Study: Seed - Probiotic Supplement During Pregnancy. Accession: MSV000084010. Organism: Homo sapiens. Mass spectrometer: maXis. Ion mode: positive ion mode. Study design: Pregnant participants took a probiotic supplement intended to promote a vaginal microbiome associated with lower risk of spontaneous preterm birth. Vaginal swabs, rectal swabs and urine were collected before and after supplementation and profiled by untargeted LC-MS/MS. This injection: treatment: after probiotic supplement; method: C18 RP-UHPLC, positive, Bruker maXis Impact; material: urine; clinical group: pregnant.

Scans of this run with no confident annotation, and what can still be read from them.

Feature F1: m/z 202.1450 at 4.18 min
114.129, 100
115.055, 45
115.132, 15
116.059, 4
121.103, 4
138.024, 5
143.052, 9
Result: Fragments: 121.103 C9H13+, 114.129 C7H16N+. [M+H]+ of C10H19NO3, probably N-Acetylaminooctanoic acid, CCCCCCC(NC(C)=O)C(=O)O. Class: Carboxylic acids and derivatives.
Possible structures for C10H19NO3 [M+H]+ (probability): N-Acetylaminooctanoic acid, CCCCCCC(NC(C)=O)C(=O)O, p=0.72 | none of these, p=0.28

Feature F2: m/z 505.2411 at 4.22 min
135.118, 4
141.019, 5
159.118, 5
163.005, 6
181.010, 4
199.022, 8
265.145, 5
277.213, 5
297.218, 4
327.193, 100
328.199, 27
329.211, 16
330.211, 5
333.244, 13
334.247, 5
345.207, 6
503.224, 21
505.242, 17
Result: Neutral losses: C6H8O6 to 329.211. Candidate ion formulas, none certain: C22H37N2O11+, score 0.21.

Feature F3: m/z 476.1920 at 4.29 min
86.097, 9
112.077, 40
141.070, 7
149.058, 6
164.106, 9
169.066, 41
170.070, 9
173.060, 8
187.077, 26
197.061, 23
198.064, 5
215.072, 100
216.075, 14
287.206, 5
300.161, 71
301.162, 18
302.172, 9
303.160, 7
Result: Neutral losses: C6H8O6 to 300.161. Peaks explained: 300.161 C18H22NO3+, 215.072 C13H11O3+. C24H30NO9+; most likely C24H29NO9 as [M+H]+. No structure assigned.

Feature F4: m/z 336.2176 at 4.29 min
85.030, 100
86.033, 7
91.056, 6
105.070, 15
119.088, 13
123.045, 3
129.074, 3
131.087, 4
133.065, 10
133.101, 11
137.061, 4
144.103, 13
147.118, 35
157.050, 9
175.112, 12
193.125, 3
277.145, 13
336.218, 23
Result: Neutral losses: C3H9N to 277.145. A weak lead: CAR 12:4, C19H29NO4, [M+H]+.

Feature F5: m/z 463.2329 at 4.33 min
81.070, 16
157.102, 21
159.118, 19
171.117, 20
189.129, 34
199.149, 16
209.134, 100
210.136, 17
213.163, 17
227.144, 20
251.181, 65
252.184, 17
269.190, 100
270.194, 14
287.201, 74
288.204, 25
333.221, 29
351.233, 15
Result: Neutral losses: C6H8O6 to 287.201. Low-mass fragments fit 171.117 C13H15+, 159.118 C12H15+, 157.102 C12H13+.

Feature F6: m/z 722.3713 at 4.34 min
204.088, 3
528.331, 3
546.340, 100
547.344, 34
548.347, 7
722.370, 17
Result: Neutral losses: C6H8O6 to 546.340. C35H57NNaO13+; most likely C35H57NO13 as [M+Na]+. No structure assigned. Another ion of the same compound would help confirm this.

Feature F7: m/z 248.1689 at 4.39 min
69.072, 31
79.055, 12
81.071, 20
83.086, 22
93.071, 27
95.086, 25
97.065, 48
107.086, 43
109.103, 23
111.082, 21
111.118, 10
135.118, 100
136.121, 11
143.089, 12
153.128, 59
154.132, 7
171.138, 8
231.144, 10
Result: Best ion formula, uncertain: C12H26NO2S+. Another ion of the same compound would help confirm this.

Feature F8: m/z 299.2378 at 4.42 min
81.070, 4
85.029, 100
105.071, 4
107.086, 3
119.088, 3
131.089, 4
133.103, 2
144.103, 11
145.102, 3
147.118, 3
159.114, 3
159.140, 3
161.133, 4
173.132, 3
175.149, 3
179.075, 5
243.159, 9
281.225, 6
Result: The ion is C21H31O+. This scan alone may not settle the call. Much of the strong signal is not assigned to this ion.

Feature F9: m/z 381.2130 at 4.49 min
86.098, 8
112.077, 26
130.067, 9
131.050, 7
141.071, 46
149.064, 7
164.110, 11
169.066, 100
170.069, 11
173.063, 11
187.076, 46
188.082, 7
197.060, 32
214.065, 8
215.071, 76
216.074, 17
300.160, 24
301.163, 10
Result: C17H33O9+; most likely C17H32O9 as [M+H]+. No structure assigned. Another ion of the same compound would help confirm this.

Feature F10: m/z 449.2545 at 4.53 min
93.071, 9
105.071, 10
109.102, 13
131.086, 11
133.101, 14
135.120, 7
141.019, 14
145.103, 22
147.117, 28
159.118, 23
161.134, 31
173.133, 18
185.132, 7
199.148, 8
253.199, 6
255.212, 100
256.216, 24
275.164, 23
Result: Fragment formulas: 255.212 C19H27+, 161.134 C12H17+, 159.118 C12H15+, 147.117 C11H15+. [M+H-H2O]+ of C25H38O8; a weak lead is Androsterone glucuronide, CC12CCC3C(CCC4CC(OC5OC(C(=O)O)C(O)C(O)C5O)CCC43C)C1CCC2=O or something close to it. Class: Steroids and steroid derivatives.
Possible structures for C25H38O8 [M+H-H2O]+ (probability): Androsterone glucuronide, CC12CCC3C(CCC4CC(OC5OC(C(=O)O)C(O)C(O)C5O)CCC43C)C1CCC2=O, p=0.56 | CC12CCC3C(CCC4CC(OC(=O)C(O)C(O)C(O)C(O)C=O)CCC43C)C1CCC2=O, p=0.05 | 5alpha-dihydrotestosterone 17-O-(beta-glucuronate), CC12CCC(=O)CC1CCC1C2CCC2(C)C(OC3OC(C(=O)O)C(O)C(O)C3O)CCC12, p=0.05 | none of these, p=0.34

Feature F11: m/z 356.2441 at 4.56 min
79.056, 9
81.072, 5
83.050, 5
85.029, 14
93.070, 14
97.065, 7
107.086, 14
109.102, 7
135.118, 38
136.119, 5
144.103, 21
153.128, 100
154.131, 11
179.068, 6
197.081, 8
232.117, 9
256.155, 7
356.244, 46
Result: Fragment formulas: 153.128 C10H17O+, 144.103 C7H14NO2+, 135.118 C10H15+, 85.029 C4H5O2+. C19H34NO5+; most likely C19H33NO5 as [M+H]+. No structure assigned. Class: Fatty Acyls.

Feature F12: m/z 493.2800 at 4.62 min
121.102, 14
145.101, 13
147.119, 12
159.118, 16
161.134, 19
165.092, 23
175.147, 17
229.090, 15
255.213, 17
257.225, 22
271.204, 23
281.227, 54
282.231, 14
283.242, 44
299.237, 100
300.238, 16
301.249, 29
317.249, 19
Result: Neutral losses: C6H8O6 to 317.249. Best ion formula, uncertain: C27H41O8+. This scan alone may not settle the call.

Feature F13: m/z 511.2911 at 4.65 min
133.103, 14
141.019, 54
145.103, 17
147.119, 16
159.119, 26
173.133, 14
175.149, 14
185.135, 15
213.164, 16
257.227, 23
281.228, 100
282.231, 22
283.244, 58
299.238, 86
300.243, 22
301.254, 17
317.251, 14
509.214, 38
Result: Main product ions: 301.254 C21H33O+, 299.238 C21H31O+, 283.244 C21H31+, 281.228 C21H29+, 257.227 C19H29+, 141.019 C6H5O4+. C27H43O9+; most likely C27H42O9 as [M+H]+. No structure assigned. Class: Steroids and steroid derivatives.

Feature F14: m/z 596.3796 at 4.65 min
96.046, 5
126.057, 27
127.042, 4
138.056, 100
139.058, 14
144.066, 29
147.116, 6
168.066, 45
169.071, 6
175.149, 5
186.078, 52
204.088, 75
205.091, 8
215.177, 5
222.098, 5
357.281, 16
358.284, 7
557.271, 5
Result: Assigned ions: 204.088 C8H14NO5+, 138.056 C7H8NO2+. [M+H]+ of C32H53NO9; a weak lead is CC(=O)NC1C(OC2CC3C4CCC(C(C)CCC(=O)O)C4(C)CCC3C3(C)CCC(O)CC23)OC(CO)C(O)C1O or something close to it. Class: Steroids and steroid derivatives.
Possible structures for C32H53NO9 [M+H]+ (probability): CC(=O)NC1C(OC2CC3C4CCC(C(C)CCC(=O)O)C4(C)CCC3C3(C)CCC(O)CC23)OC(CO)C(O)C1O, p=0.11 | CC(=O)NC1C(OC2CCC3(C)C(C2)CC(O)C2C3CCC3(C)C(C(C)CCC(=O)O)CCC23)OC(CO)C(O)C1O, p=0.08 | CC(=O)NC1C(OC2CC3CC(O)CCC3(C)C3CCC4(C)C(C(C)CCC(=O)O)CCC4C23)OC(CO)C(O)C1O, p=0.05 | CC(=O)NC1C(OC2CCC3(C)C(CCC4C3CC(O)C3(C)C(C(C)CCC(=O)O)CCC43)C2)OC(CO)C(O)C1O, p=0.05 | CC(=O)NC1C(OC2CCC3(C)C(C2)C(O)CC2C4CCC(C(C)CCC(=O)O)C4(C)CCC23)OC(CO)C(O)C1O, p=0.04 | none of these, p=0.67

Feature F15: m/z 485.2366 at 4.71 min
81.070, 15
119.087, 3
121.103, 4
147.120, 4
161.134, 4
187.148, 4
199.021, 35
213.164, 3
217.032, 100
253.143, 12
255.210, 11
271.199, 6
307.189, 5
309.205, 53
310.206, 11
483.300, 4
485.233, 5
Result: Neutral losses: C6H8O6 to 309.205. Fragment formulas: 309.205 C16H30NaO4+, 307.189 C16H28NaO4+, 253.143 C12H22NaO4+, 199.021 C6H8NaO6+, 121.103 C9H13+, 81.070 C6H9+. C22H38NaO10+; most likely C22H38O10 as [M+Na]+. No structure assigned.

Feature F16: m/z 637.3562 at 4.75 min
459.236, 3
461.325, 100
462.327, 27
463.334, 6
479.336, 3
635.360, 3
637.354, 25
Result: Neutral losses: C6H8O6 to 461.325. Best ion formula, uncertain: C32H54NaO11+. Another ion of the same compound would help confirm this.

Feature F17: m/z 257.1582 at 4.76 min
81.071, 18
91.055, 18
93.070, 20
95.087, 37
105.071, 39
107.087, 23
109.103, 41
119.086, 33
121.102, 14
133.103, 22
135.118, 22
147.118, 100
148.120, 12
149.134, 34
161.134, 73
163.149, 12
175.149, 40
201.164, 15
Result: Candidate ion formulas, none certain: C14H25O2S+, score 0.74. Assuming C14H25O2S+: assigned ions: 175.149 C13H19+, 161.134 C12H17+, 147.118 C11H15+, 109.103 C8H13+.

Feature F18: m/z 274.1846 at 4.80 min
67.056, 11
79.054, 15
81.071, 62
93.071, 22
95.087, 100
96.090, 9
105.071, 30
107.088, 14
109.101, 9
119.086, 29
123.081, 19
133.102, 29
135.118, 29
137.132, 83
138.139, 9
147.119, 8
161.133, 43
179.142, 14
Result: Peaks explained: 161.133 C12H17+, 137.132 C10H17+, 95.087 C7H11+, 81.071 C6H9+. Best ion formula, uncertain: C14H28NO2S+.

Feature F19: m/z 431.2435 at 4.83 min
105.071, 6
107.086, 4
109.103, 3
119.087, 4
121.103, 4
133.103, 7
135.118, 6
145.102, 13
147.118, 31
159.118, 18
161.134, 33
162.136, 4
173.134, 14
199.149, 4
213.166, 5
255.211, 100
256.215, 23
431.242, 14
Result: Neutral losses: C6H8O6 to 255.211. Peaks explained: 255.211 C19H27+, 173.134 C13H17+, 161.134 C12H17+, 159.118 C12H15+, 147.118 C11H15+, 145.102 C11H13+. Likely Androsterone glucuronide, CC12CCC3C(CCC4CC(OC5OC(C(=O)O)C(O)C(O)C5O)CCC43C)C1CCC2=O or a close isomer (C25H38O8, [M+H-2H2O]+). Class: Steroids and steroid derivatives.
Possible structures for C25H38O8 [M+H-2H2O]+ (probability): Androsterone glucuronide, CC12CCC3C(CCC4CC(OC5OC(C(=O)O)C(O)C(O)C5O)CCC43C)C1CCC2=O, p=0.82 | 5alpha-dihydrotestosterone 17-O-(beta-glucuronate), CC12CCC(=O)CC1CCC1C2CCC2(C)C(OC3OC(C(=O)O)C(O)C(O)C3O)CCC12, p=0.06 | none of these, p=0.12

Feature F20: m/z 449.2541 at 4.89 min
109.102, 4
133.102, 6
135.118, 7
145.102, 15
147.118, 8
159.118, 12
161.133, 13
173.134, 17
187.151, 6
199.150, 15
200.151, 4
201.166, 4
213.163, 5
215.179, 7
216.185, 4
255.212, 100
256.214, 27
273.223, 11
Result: Neutral losses: C6H8O6 to 273.223. Assigned ions: 255.212 C19H27+, 199.150 C15H19+, 173.134 C13H17+, 145.102 C11H13+. [M+H-H2O]+ of C25H38O8; a weak lead is Androsterone glucuronide, CC12CCC3C(CCC4CC(OC5OC(C(=O)O)C(O)C(O)C5O)CCC43C)C1CCC2=O or something close to it. Class: Steroids and steroid derivatives.
Possible structures for C25H38O8 [M+H-H2O]+ (probability): Androsterone glucuronide, CC12CCC3C(CCC4CC(OC5OC(C(=O)O)C(O)C(O)C5O)CCC43C)C1CCC2=O, p=0.57 | CC12CCC3C(CCC4CC(OC(=O)C(O)C(O)C(O)C(O)C=O)CCC43C)C1CCC2=O, p=0.05 | 5alpha-dihydrotestosterone 17-O-(beta-glucuronate), CC12CCC(=O)CC1CCC1C2CCC2(C)C(OC3OC(C(=O)O)C(O)C(O)C3O)CCC12, p=0.05 | none of these, p=0.33

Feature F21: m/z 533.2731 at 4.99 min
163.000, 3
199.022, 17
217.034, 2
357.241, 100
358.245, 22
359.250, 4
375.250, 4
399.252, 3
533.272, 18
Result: Neutral losses: C6H8O6 to 357.241. Peaks explained: 357.241 C21H34NaO3+, 199.022 C6H8NaO6+. C27H42NaO9+; most likely C27H42O9 as [M+Na]+. No structure assigned. Class: Steroids and steroid derivatives.
Possible structures for C27H42O9 [M+Na]+ (probability): 17alpha-hydroxypregnanolone glucuronide, CC(=O)C1(O)CCC2C3CCC4CC(OC5OC(C(=O)O)C(O)C(O)C5O)CCC4(C)C3CCC21C, p=0.08 | CC12CCC(O)CC1CCC1C2CCC2(C)C(C(=O)COC3OC(C(=O)O)C(O)C(O)C3O)CCC12, p=0.06 | none of these, p=0.86

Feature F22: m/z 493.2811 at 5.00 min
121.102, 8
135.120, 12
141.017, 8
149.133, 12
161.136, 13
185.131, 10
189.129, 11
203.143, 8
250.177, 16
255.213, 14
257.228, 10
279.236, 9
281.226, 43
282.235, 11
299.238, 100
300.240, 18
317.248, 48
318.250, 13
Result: Neutral losses: C6H8O6 to 317.248. Low-mass fragments fit 149.133 C11H17+, 121.102 C9H13+.

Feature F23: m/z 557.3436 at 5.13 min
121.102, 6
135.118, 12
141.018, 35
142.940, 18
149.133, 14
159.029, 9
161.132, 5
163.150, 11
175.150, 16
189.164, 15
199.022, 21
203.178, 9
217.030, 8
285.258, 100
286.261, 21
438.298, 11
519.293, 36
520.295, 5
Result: Fragments: 285.258 C21H33+, 199.022 C3H7N2O8+, 175.150 C13H19+. C28H49N2O9+; most likely C28H45NO9 as [M+NH4]+. No structure assigned. Class: Steroids and steroid derivatives.
Possible structures for C28H45NO9 [M+NH4]+ (probability): CC(OC1OC(C(=O)O)C(O)C(O)C1O)C1CCC2C3CCC4CC(OC(N)=O)CCC4(C)C3CCC12C (in silico), p=0.07 | CC(OC(N)=O)C1CCC2C3CCC4CC(OC5OC(C(=O)O)C(O)C(O)C5O)CCC4(C)C3CCC12C (in silico), p=0.03 | none of these, p=0.90

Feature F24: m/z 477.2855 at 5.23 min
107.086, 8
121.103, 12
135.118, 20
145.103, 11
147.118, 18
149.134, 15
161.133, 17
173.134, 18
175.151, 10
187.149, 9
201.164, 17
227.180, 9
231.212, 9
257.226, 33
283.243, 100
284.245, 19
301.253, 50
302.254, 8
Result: Neutral losses: C6H8O6 to 301.253. Assigned ions: 301.253 C21H33O+, 283.243 C21H31+, 173.134 C13H17+, 161.133 C12H17+, 147.118 C11H15+, 135.118 C10H15+. Best ion formula, uncertain: C27H41O7+. Class: Steroids and steroid derivatives.

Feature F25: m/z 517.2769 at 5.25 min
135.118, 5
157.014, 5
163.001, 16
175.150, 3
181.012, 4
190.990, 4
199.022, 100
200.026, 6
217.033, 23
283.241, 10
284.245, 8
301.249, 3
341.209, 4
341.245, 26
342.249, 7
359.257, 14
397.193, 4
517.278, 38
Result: Neutral losses: C6H8O6 to 341.245. C27H42NaO8+; most likely C27H42O8 as [M+Na]+. No structure assigned. Class: Steroids and steroid derivatives.
Possible structures for C27H42O8 [M+Na]+ (probability): CC(=O)C1CCC2C3CCC4CC(OC5OC(C(=O)O)C(O)C(O)C5O)CCC4(C)C3CCC12C (in silico), p=0.17 | none of these, p=0.83
